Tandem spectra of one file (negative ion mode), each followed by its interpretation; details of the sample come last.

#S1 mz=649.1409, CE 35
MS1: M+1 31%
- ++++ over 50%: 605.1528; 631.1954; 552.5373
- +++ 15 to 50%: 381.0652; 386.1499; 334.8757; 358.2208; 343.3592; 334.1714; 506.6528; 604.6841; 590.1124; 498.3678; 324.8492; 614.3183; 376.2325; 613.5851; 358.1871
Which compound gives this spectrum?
Best ion formula, uncertain: C29H29O17-. Much of the strong signal is not assigned to this ion. Retention time: 60.2 min.

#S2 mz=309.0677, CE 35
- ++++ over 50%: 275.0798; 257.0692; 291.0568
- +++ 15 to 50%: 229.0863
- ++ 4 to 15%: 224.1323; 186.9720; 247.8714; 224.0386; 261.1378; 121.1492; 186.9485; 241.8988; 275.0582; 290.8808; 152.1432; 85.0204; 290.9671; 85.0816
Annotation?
Losses from the precursor: H2O to 291.0568, H2S to 275.0798. Tentative formulas, best first: C10H18N2O5PS- (score 0.15, explains 42%). Retention time: 70.6 min.

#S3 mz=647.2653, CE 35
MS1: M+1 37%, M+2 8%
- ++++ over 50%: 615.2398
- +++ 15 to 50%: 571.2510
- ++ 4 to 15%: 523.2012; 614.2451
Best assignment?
Losses from the precursor: CH4O to 615.2398. Tentative formulas, best first: C28H43N2O15- (score 0.19, explains 94%). Retention time: 60.7 min.

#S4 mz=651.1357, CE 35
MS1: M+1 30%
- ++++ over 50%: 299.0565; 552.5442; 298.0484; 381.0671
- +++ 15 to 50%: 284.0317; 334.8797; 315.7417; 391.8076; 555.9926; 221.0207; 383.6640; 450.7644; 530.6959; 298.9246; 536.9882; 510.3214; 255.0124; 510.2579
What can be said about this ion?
Best ion formula, uncertain: C32H27O15-. Much of the strong signal is not assigned to this ion. Retention time: 61.4 min.

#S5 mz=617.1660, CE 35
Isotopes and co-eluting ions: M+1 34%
- ++++ over 50%: 409.1292 [C23H21O7-]; 573.1785 [C32H29O10-]
- ++ 4 to 15%: 211.0765 [C14H11O2-]; 453.1186 [C24H21O9-]; 502.2790; 381.0402; 334.8564; 471.1324; 495.7407
- + up to 4%: 409.2778; 409.8201; 409.2634; 592.3208; 535.6097; 375.3882; 337.0240; 402.9106; 251.0897
Best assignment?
Best ion formula, uncertain: C33H29O12-. Estimated probability 0.57. Retention time: 64.7 min.

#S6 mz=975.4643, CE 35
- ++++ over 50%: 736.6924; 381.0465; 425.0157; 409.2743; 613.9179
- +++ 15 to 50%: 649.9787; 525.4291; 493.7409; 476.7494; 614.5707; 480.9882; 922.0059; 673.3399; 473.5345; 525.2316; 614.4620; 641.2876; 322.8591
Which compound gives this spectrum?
Best ion formula, uncertain: C47H77O17P2-. Much of the strong signal is not assigned to this ion. Retention time: 66.5 min.

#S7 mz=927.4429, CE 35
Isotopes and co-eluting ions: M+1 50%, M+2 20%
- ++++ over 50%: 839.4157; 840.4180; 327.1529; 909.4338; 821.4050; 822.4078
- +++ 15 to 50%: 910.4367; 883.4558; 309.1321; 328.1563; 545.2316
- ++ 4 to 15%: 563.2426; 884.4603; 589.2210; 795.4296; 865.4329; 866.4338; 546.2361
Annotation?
Losses from the precursor: H2O to 909.4338, CO2 to 883.4558. Retention time: 64.2 min.

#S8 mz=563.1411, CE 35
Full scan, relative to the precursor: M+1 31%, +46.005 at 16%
- ++++ over 50%: 269.0460 [C15H9O5-]
- +++ 15 to 50%: 431.0989 [C21H19O10-]
- ++ 4 to 15%: 409.2693; 334.8598; 381.0466 [C16H13O11-]; 269.1396 [C14H21O5-]
- + up to 4%: 223.0656; 336.0689; 556.1557; 526.1130; 555.8766; 412.7751; 336.2272; 431.2157
Which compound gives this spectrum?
Likely formula C26H28O14 ([M-H]-, ion C26H27O14-). Estimated probability 0.82. Retention time: 65.2 min.
Possible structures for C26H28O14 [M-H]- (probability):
Apiin, O=c1cc(-c2ccc(O)cc2)oc2cc(OC3OC(CO)C(O)C(O)C3OC3OCC(O)(CO)C3O)cc(O)c12: 0.17
O=c1cc(OC2OC(CO)C(O)C(O)C2OC2OCC(O)(CO)C2O)cc2oc(-c3ccc(O)cc3)cc(O)c1-2: 0.07
O=c1cc(-c2ccc(OC3OC(CO)C(OC4OC(CO)C(O)C4O)C(O)C3O)cc2)oc2cc(O)cc(O)c12: 0.05
lucidin 3-O-beta-primveroside, O=C1c2ccccc2C(=O)c2c1cc(OC1OC(COC3OCC(O)C(O)C3O)C(O)C(O)C1O)c(CO)c2O: 0.05
O=c1cc(-c2ccc(O)cc2)oc2cc(OC3OC(CO)C(O)C(O)C3OC3OCC(O)C(O)C3O)cc(O)c12: 0.04
not listed: 0.62

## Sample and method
Listed for the study as a whole: Petroselinum crispum, blank sample
Mass spectrometer: LTQ-FT (Thermo Fisher Scientific)
Run details: organism: Petroselinum crispum; cultivar: Paramount; tissue: shoot
Dataset: LC-MS analysis of parsley
